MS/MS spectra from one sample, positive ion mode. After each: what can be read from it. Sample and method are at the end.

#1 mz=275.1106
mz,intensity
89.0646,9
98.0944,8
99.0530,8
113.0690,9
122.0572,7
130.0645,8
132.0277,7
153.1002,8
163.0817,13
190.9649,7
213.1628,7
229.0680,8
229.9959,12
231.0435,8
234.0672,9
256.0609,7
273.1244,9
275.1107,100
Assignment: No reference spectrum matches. Formula: undetermined. Mass differences fit C2H6O to 229.0680. Observed at 64 s.

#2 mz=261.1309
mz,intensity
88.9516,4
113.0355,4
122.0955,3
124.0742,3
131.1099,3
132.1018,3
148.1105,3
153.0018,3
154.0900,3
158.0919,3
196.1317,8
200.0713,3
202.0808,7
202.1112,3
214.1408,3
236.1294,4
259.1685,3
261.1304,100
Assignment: Ion formula probably C10H22NaO6+. This ion alone may not settle the call. Observed at 58 s.

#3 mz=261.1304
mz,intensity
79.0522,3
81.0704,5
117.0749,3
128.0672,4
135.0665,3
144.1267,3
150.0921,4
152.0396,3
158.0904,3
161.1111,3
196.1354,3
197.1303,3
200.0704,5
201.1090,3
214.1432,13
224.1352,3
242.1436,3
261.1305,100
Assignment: Ion formula probably C10H22NaO6+. This ion alone may not settle the call. Observed at 57 s.

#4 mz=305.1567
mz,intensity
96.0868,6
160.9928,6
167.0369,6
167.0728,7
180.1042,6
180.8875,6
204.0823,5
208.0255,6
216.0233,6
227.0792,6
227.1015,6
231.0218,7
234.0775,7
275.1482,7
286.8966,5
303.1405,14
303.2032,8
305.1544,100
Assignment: The ion is C12H26NaO7+. This ion alone may not settle the call. Observed at 78 s.

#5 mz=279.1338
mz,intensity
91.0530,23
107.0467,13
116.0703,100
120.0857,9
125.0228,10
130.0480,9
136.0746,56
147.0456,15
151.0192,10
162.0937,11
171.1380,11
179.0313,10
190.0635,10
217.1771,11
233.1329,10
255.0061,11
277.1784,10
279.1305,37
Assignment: [M+H]+ of C14H18N2O4; a weak lead is tyrosyl-proline, NC(Cc1ccc(O)cc1)C(=O)N1CCCC1C(=O)O or something close to it. Likely class: Carboxylic acids and derivatives. Estimated probability 0.66. Observed at 58 s.
Candidates for C14H18N2O4 [M+H]+, with the chance of each: tyrosyl-proline, NC(Cc1ccc(O)cc1)C(=O)N1CCCC1C(=O)O: 43% | other: 57%
Peak formulas, by exact mass: 91.0530 C7H7+ | 116.0703 C5H10NO2+ | 125.0228 C6H5O3+ | 136.0746 C8H10NO+ | 190.0635 C14H8N+ | 279.1305 precursor

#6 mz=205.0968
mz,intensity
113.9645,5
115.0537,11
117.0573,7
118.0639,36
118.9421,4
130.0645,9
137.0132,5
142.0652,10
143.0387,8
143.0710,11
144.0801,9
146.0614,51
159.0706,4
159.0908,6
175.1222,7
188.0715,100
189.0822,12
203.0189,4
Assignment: The ion is C11H13N2O2+. This scan alone may not settle the call. Observed at 60 s.

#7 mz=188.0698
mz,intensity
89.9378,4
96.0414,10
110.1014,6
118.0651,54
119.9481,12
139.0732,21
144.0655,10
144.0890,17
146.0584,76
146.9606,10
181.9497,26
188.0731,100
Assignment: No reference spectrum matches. Formula: undetermined. Mass differences fit C2H2O to 146.0584. Low-mass fragments fit 118.0651 C8H8N+. Observed at 75 s.

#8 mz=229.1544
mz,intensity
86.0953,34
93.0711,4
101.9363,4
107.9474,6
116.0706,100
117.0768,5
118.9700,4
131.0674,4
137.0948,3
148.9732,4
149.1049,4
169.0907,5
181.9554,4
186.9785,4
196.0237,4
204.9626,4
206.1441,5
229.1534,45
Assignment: C11H21N2O3+; most likely C11H20N2O3 as [M+H]+. No structure assigned. Likely class: Carboxylic acids and derivatives. This scan alone may not settle the call. Estimated probability 0.83. Observed at 94 s.
Candidates for C11H20N2O3 [M+H]+, with the chance of each: H-Ile-Pro-OH, CCC(C)C(N)C(=O)N1CCCC1C(=O)O: 17% | Leucylproline, CC(C)CC(N)C(=O)N1CCCC1C(=O)O: 3% | other: 80%
Peak formulas, by exact mass: 86.0953 C5H12N+ | 116.0706 C5H10NO2+ | 229.1534 precursor

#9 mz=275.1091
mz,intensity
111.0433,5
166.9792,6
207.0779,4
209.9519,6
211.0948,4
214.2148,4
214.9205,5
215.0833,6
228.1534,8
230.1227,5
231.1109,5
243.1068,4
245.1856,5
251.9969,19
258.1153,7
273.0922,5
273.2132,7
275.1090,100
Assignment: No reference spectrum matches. Formula: undetermined. Low-mass fragments fit 111.0433 C6H7O2+. Observed at 89 s.

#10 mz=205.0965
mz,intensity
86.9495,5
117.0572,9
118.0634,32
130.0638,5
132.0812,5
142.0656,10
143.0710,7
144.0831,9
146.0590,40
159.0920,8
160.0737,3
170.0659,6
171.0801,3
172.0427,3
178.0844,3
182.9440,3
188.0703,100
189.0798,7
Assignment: [M+H]+ of C11H12N2O2, probably Tryptophan, NC(Cc1c[nH]c2ccccc12)C(=O)O. Likely class: Indoles and derivatives. This scan alone may not settle the call. Estimated probability 0.87. Observed at 64 s.
Candidates for C11H12N2O2 [M+H]+, with the chance of each: Tryptophan, NC(Cc1c[nH]c2ccccc12)C(=O)O: 87% | other: 13%
Peak formulas, by exact mass: 130.0638 C9H8N+ indolylmethyl (quinolinium) | 146.0590 C9H8NO+ | 188.0703 C11H10NO2+

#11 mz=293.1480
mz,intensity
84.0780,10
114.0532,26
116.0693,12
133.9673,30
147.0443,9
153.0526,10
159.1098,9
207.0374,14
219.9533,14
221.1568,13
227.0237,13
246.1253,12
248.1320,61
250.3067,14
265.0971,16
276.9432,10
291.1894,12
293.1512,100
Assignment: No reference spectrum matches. Formula: undetermined. Low-mass fragments fit 116.0693 C5H10NO2+. Observed at 96 s.

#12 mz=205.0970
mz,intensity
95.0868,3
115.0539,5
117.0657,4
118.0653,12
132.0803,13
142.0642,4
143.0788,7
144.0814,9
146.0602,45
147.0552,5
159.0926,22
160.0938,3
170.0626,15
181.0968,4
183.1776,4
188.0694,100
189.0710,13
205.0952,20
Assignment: [M+H]+ of C11H12N2O2, probably Tryptophan, NC(Cc1c[nH]c2ccccc12)C(=O)O. Likely class: Indoles and derivatives. This scan alone may not settle the call. Estimated probability 0.87. Observed at 65 s.
Candidates for C11H12N2O2 [M+H]+, with the chance of each: Tryptophan, NC(Cc1c[nH]c2ccccc12)C(=O)O: 87% | other: 13%
Peak formulas, by exact mass: 115.0539 C9H7+ | 118.0653 C8H8N+ | 132.0803 C9H10N+ | 147.0552 C8H7N2O+ | 188.0694 C11H10NO2+ | 205.0952 precursor

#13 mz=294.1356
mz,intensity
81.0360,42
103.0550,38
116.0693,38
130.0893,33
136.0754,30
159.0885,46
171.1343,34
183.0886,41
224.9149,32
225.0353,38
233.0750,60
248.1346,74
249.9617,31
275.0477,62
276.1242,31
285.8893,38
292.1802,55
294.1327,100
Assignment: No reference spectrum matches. Formula: undetermined. Mass differences fit H2O to 276.1242. Low-mass fragments fit 136.0754 C8H10NO+, 116.0693 C5H10NO2+. Possible markers: 136.0754 (tyrosine immonium). Observed at 101 s.

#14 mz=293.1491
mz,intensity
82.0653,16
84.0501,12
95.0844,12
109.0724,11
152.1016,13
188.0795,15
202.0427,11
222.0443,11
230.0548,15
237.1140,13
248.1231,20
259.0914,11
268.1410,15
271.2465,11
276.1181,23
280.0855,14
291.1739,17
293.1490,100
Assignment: Ion formula probably C15H21N2O4+. The call may need more than this one scan. Observed at 84 s.

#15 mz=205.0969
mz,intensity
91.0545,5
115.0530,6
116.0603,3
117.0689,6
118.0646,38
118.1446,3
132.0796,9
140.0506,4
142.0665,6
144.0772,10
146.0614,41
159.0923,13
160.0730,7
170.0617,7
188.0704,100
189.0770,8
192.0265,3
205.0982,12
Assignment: [M+H]+ of C11H12N2O2, probably Tryptophan, NC(Cc1c[nH]c2ccccc12)C(=O)O. Likely class: Indoles and derivatives. This scan alone may not settle the call. Estimated probability 0.87. Observed at 64 s.
Candidates for C11H12N2O2 [M+H]+, with the chance of each: Tryptophan, NC(Cc1c[nH]c2ccccc12)C(=O)O: 87% | other: 13%
Peak formulas, by exact mass: 91.0545 C7H7+ | 115.0530 C9H7+ | 117.0689 C9H9+ | 118.0646 C8H8N+ | 132.0796 C9H10N+ | 188.0704 C11H10NO2+ | 205.0982 precursor

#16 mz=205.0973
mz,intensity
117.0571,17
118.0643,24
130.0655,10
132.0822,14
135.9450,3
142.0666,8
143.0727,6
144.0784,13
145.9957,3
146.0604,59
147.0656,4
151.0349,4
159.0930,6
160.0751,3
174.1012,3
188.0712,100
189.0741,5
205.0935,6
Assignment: The ion is C11H13N2O2+. This scan alone may not settle the call. Observed at 69 s.

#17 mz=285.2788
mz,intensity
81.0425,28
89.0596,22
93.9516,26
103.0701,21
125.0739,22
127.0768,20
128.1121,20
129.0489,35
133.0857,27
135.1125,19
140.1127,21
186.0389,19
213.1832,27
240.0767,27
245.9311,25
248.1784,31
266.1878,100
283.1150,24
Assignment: Ion formula probably C18H37O2+. Some main peaks are unassigned, so the spectrum may be mixed. Observed at 82 s.

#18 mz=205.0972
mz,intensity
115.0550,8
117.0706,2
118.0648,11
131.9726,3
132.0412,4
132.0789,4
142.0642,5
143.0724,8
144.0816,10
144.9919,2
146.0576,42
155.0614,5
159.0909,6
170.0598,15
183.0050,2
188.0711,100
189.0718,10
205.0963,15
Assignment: The ion is C11H13N2O2+. This scan alone may not settle the call. Observed at 70 s.

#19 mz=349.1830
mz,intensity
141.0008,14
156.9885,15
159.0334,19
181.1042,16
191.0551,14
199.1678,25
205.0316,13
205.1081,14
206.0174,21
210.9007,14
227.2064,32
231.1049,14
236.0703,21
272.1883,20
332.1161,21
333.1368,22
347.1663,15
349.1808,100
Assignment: Ion formula probably C14H30NaO8+. This ion alone may not settle the call. Some main peaks are unassigned, so the spectrum may be mixed. Observed at 79 s.

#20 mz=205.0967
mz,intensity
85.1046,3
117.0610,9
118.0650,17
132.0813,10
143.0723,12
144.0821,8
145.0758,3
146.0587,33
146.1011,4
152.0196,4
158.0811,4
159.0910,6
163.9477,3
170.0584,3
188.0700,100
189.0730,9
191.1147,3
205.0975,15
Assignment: [M+H]+ of C11H12N2O2, probably Tryptophan, NC(Cc1c[nH]c2ccccc12)C(=O)O. Likely class: Indoles and derivatives. Estimated probability 0.81. Observed at 63 s.
Candidates for C11H12N2O2 [M+H]+, with the chance of each: Tryptophan, NC(Cc1c[nH]c2ccccc12)C(=O)O: 81% | other: 19%
Peak formulas, by exact mass: 118.0650 C8H8N+ | 143.0723 C10H9N+• | 146.0587 C9H8NO+ | 159.0910 C10H11N2+ tryptophan immonium | 188.0700 C11H10NO2+ | 205.0975 precursor

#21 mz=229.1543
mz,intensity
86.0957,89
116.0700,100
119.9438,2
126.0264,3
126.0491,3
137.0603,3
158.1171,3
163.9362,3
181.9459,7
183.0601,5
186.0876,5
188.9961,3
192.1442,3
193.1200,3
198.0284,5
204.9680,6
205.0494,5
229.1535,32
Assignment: C11H21N2O3+; most likely C11H20N2O3 as [M+H]+. No structure assigned. Likely class: Carboxylic acids and derivatives. This scan alone may not settle the call. Estimated probability 0.92. Observed at 91 s.
Peak formulas, by exact mass: 86.0957 C5H12N+ | 116.0700 C5H10NO2+ | 229.1535 precursor

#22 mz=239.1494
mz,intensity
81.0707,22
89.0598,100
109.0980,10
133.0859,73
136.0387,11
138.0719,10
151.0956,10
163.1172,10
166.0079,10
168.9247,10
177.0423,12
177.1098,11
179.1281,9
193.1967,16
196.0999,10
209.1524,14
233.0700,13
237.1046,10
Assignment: Ion formula probably C10H23O6+. Estimated probability 0.59. Observed at 87 s.
Candidates for C10H22O6 [M+H]+, with the chance of each: pentaethylene glycol, OCCOCCOCCOCCOCCO: 35% | other: 65%
Peak formulas, by exact mass: 89.0598 C4H9O2+ | 133.0859 C6H13O3+ | 151.0956 C6H15O4+

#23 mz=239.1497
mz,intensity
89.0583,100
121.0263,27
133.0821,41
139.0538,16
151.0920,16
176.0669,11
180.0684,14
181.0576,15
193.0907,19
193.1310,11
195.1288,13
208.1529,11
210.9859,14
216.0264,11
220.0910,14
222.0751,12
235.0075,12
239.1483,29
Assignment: The ion is C10H23O6+. This scan alone may not settle the call. Observed at 86 s.

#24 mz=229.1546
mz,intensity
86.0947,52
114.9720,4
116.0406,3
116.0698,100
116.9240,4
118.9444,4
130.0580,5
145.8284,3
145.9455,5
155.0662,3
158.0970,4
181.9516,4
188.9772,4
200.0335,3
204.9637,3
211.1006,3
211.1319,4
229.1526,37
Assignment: [M+H]+ of C11H20N2O3; a weak lead is H-Ile-Pro-OH, CCC(C)C(N)C(=O)N1CCCC1C(=O)O or something close to it. Likely class: Carboxylic acids and derivatives. Estimated probability 0.58. Observed at 101 s.
Candidates for C11H20N2O3 [M+H]+, with the chance of each: H-Ile-Pro-OH, CCC(C)C(N)C(=O)N1CCCC1C(=O)O: 22% | Leucylproline, CC(C)CC(N)C(=O)N1CCCC1C(=O)O: 10% | other: 68%
Peak formulas, by exact mass: 116.0698 C5H10NO2+ | 229.1526 precursor

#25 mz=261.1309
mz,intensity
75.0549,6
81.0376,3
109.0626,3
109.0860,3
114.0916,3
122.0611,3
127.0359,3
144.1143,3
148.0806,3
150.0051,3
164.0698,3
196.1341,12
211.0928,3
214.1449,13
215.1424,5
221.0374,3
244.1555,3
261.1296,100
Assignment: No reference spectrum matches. Formula: undetermined. Low-mass fragments fit 75.0549 C2H7N2O+. Observed at 57 s.

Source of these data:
Species: Homo sapiens
Acquired on: maXis
Study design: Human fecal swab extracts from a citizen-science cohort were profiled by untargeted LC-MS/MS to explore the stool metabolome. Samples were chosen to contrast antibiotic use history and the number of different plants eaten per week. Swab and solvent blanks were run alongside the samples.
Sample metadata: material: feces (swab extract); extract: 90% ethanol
Study: AMG 500 09202016
Tags: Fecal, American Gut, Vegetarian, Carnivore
